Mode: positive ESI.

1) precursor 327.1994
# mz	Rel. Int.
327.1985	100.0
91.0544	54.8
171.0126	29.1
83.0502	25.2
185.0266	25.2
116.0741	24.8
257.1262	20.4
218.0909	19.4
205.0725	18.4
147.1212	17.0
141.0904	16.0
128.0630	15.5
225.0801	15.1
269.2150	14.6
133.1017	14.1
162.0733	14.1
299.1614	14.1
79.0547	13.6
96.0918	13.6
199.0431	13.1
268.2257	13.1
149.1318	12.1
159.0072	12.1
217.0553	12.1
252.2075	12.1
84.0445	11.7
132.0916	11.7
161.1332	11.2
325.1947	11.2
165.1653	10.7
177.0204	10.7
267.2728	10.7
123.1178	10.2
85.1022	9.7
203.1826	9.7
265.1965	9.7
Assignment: Best ion formula, uncertain: C18H31O3S+. Eluted at 5.5 min.

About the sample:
Organism or sample type: Homo sapiens
Instrument: maXis impact HD
Preparation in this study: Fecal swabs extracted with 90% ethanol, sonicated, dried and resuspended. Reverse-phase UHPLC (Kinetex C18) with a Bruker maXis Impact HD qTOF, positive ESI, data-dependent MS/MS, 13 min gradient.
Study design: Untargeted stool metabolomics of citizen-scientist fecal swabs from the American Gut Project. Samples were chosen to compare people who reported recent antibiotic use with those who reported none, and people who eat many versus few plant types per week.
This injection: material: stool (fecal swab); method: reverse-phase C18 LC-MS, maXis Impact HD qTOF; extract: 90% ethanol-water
Study: American Gut Phase 1 - Metabolomics
Tags: human, stool, fecal, metabolome
